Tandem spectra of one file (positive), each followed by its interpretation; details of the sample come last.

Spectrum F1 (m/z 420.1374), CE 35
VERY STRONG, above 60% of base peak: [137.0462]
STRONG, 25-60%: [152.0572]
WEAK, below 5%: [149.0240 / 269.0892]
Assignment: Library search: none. No formula scored well. Retention time: 3.7 min.

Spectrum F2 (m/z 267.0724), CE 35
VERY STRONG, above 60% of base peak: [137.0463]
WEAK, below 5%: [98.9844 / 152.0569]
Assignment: Likely formula C10H10N4O5 ([M+H]+, ion C10H11N4O5+). (p = 0.79). Retention time: 3.7 min.
Chance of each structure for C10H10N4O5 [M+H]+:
  O=CC(CO)OC(C=O)n1cnc2c(=O)[nH]cnc21: 0.15
  5'-dehydroinosine, O=CC1OC(n2cnc3c(O)ncnc32)C(O)C1O: 0.03
  something else: 0.82
Fragment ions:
  137.0463 C5H5N4O+

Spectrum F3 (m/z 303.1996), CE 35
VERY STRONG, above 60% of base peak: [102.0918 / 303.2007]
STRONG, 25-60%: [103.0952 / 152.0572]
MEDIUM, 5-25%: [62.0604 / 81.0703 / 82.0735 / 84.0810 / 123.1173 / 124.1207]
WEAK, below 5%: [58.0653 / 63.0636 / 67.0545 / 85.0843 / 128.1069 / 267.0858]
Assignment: Tentatively CC1(C)CC(OC(=O)CCC(=O)O)CC(C)(C)N1CCO (C15H27NO5, [M+H]+). The selected precursor is its M+1 isotope peak. (p = 0.59). Retention time: 3.7 min.

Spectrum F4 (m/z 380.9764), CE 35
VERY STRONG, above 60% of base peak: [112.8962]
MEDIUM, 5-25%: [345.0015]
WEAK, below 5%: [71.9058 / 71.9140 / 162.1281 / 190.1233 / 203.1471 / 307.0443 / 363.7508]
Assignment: Reads as inorganic or metal-containing ion. A better scan would help confirm this. (p = 0.78). Retention time: 3.7 min.

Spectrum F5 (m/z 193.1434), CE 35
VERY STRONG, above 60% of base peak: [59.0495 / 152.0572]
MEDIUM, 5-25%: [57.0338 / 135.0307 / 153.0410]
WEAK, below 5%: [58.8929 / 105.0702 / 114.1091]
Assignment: Likely formula C9H20O4 ([M+H]+, ion C9H21O4+). Much of the strong signal is not assigned to this ion. Retention time: 3.7 min.

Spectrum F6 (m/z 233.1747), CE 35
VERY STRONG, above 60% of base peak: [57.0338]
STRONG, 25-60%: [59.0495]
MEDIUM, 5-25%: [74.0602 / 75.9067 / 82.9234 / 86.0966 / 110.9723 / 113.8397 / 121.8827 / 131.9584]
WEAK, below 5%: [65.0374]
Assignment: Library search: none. No formula scored well. Retention time: 3.8 min.

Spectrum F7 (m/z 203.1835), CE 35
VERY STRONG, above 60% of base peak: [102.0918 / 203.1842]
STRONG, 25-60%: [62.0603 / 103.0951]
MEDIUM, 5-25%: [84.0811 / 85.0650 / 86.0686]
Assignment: Composition C11H24NO2+; not identified further. The selected precursor is its M+1 isotope peak. (p = 0.98). Retention time: 3.8 min.

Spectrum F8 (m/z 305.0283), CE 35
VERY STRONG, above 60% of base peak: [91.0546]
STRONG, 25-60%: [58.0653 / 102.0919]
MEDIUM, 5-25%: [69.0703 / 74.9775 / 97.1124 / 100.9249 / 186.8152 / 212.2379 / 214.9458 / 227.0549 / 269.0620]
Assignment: Best ion formula, uncertain: C10H10KN4O5+. This ion alone may not settle the call. Retention time: 3.8 min.

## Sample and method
Organism: Vibrio cholerae
Instrument: Thermo Fusion Orbitrap
Study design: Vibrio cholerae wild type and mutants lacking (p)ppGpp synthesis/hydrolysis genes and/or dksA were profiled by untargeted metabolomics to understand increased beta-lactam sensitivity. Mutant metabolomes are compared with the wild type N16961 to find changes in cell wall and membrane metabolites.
Sample: method: hilic pos; strain: N16961 background; material: bacterial cells
Dataset: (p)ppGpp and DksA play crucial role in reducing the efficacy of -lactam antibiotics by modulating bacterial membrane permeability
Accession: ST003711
